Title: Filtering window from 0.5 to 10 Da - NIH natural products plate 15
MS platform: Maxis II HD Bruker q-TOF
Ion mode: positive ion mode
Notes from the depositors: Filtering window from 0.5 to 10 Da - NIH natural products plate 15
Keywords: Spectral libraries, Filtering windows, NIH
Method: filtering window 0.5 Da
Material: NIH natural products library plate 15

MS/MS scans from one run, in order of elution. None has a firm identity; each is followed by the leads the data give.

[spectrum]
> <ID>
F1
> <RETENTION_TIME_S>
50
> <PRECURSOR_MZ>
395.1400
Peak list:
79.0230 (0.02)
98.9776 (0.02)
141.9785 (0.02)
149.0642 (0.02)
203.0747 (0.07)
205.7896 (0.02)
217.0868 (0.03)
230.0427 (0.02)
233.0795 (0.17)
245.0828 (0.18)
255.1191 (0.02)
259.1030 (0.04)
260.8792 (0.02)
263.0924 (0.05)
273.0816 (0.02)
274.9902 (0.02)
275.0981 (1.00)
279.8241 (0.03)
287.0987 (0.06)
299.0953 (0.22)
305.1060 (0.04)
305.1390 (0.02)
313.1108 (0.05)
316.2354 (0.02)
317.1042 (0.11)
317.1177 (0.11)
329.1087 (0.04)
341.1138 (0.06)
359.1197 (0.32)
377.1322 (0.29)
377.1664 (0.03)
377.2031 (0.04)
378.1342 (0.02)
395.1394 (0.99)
C19H24ClN2O5+; most likely C19H23ClN2O5 as [M+H]+. No structure assigned.

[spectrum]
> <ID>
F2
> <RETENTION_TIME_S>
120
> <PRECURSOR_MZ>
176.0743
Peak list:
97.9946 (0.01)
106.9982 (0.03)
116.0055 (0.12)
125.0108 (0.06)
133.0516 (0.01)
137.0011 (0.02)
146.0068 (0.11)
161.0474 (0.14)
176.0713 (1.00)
C10H10NO2+; most likely C10H9NO2 as [M+H]+. No structure assigned.

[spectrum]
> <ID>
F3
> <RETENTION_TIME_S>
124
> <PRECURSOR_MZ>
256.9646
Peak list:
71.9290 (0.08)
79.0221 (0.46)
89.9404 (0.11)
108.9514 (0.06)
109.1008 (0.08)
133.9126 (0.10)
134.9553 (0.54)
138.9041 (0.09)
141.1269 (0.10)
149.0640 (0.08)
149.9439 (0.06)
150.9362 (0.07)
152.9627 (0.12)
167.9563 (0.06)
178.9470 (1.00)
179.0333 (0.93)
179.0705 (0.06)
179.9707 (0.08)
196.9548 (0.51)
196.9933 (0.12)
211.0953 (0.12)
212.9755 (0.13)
Reads as inorganic or metal-containing ion.

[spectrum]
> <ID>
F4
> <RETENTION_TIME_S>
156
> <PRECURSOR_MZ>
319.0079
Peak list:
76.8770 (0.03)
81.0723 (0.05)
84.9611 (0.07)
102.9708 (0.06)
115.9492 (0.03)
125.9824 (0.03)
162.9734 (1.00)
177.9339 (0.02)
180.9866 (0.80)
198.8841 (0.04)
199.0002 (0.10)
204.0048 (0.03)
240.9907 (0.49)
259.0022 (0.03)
Reads as inorganic or metal-containing ion.

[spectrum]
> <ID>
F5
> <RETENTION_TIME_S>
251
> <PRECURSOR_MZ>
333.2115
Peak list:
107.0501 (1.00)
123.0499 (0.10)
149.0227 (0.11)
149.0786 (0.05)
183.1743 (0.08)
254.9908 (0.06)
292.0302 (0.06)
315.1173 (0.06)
Candidate ion formulas, none certain: C17H33O4S+ (56% of fragment height). Fragments with one fitting formula: 107.0501 C7H7O+.

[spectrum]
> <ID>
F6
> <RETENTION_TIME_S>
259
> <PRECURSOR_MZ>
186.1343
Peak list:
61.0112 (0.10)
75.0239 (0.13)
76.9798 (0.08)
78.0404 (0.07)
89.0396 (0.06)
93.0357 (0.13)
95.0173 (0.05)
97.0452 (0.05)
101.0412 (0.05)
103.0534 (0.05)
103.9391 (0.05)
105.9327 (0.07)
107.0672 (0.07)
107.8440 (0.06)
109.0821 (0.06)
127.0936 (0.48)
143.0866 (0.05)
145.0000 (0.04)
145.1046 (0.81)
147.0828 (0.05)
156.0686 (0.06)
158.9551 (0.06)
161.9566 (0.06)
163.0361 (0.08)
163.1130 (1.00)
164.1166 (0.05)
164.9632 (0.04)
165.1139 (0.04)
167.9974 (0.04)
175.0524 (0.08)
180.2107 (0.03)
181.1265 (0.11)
No annotation.

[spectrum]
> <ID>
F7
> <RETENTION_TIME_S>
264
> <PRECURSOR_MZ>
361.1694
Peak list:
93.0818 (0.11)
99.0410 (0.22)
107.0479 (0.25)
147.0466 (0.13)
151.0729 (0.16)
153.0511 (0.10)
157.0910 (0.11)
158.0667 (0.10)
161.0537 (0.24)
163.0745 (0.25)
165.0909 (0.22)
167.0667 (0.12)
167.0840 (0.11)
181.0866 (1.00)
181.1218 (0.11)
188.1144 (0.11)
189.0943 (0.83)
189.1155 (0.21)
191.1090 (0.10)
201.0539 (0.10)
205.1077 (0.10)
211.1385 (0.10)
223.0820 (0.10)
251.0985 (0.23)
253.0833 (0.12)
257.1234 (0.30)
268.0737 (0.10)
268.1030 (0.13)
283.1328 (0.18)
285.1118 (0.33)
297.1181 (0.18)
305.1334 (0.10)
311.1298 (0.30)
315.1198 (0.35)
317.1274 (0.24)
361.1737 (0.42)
Best ion formula, uncertain: C20H25O6+. A better scan would help confirm this.

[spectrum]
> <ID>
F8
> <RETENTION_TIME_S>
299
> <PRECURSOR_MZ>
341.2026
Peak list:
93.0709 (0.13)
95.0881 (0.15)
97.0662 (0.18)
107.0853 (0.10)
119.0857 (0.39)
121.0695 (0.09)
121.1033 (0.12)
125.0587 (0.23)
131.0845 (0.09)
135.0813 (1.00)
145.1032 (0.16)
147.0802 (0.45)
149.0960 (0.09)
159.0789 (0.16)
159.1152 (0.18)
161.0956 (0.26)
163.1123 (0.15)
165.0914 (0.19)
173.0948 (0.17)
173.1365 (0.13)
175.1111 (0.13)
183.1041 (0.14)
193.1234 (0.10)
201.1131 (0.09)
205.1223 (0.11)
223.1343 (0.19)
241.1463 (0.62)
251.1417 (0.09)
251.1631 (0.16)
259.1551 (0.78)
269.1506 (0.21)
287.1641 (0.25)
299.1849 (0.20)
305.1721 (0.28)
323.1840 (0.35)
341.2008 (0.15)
Fragments with one fitting formula: 119.0857 C9H11+, 97.0662 C6H9O+, 93.0709 C7H9+.

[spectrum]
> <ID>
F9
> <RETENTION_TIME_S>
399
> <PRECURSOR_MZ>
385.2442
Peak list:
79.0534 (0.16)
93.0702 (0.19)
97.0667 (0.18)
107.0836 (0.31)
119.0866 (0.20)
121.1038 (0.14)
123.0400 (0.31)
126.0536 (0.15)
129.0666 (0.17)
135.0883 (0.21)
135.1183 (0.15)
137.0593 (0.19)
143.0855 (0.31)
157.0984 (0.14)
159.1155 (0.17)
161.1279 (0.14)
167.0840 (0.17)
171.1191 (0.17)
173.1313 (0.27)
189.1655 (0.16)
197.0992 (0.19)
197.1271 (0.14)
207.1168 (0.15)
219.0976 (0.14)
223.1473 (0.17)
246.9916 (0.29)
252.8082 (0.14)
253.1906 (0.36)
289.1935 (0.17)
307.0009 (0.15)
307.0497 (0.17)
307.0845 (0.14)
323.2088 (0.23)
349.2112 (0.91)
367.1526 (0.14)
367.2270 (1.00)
Fragments with one fitting formula: 143.0855 C11H11+, 135.1183 C10H15+, 119.0866 C9H11+, 93.0702 C7H9+.

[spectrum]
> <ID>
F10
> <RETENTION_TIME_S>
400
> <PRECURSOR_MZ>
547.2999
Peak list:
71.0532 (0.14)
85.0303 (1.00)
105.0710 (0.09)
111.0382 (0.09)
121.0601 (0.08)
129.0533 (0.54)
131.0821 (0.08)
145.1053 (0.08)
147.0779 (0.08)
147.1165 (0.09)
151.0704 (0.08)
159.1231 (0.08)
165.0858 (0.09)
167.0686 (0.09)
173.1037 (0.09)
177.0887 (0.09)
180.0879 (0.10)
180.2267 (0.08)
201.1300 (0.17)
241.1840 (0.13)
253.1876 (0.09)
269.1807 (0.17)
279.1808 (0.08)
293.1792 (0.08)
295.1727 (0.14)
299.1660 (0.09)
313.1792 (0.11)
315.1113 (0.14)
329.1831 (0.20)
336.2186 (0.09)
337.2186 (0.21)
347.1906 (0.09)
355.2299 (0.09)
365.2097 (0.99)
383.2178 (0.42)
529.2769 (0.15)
Fragments with one fitting formula: 159.1231 C6H15N4O+, 105.0710 C8H9+.

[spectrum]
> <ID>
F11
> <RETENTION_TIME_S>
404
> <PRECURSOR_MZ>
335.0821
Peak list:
185.0569 (0.05)
197.9793 (0.05)
202.8902 (0.04)
229.0494 (1.00) (C13H9O4+)
231.0586 (0.04) (C14H12ClO+)
241.0467 (0.11)
250.9216 (0.05)
255.0636 (0.03)
256.9592 (0.04)
257.9767 (0.06)
275.0609 (0.03)
289.0743 (0.70) (C15H14ClN2O2+)
289.1461 (0.07)
292.0333 (0.04)
299.2175 (0.06)
C16H16ClN2O4+; most likely C16H15ClN2O4 as [M+H]+. No structure assigned. A better scan would help confirm this.

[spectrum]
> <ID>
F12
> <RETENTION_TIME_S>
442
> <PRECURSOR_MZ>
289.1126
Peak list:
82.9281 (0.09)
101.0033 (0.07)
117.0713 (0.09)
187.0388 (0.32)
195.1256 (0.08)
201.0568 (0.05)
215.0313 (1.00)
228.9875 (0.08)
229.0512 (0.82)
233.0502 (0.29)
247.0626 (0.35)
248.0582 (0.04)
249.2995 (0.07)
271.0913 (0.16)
Mass differences fit C4H8 to 233.0502. Fragments with one fitting formula: 117.0713 C9H9+.

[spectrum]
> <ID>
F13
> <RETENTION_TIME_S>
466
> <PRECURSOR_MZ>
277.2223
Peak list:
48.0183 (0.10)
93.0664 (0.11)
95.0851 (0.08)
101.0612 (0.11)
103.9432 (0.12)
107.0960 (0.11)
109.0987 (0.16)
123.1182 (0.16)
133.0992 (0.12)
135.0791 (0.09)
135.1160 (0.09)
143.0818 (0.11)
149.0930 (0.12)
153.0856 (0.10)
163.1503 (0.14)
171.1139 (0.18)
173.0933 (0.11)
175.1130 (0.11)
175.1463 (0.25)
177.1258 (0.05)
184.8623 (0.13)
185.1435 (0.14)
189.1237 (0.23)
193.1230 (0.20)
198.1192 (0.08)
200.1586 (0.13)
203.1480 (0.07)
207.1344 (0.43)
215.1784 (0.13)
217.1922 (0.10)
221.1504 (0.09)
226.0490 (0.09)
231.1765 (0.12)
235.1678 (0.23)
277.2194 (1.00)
Not annotated.

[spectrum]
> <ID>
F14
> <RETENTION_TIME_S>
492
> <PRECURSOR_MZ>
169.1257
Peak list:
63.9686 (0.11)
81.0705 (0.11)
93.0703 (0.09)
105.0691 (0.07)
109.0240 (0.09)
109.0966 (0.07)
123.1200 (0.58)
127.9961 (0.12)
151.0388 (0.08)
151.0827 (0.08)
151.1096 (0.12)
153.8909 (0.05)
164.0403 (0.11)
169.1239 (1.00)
Mass differences fit CH2O2 to 123.1200.

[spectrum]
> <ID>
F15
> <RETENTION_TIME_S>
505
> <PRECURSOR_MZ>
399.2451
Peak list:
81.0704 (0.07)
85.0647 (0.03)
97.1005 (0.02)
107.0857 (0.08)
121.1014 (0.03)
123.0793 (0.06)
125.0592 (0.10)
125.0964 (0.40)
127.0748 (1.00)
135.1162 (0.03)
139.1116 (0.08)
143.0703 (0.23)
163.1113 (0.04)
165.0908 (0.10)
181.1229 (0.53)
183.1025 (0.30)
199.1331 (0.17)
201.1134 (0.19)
Fragments with one fitting formula: 107.0857 C8H11+, 81.0704 C6H9+.

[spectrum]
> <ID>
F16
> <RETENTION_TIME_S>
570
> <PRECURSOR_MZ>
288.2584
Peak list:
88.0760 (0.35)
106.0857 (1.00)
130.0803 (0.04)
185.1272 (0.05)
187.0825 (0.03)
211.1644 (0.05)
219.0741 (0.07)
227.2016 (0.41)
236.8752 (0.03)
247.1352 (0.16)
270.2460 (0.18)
Mass differences fit H2O to 270.2460. Fragments with one fitting formula: 88.0760 C4H10NO+.
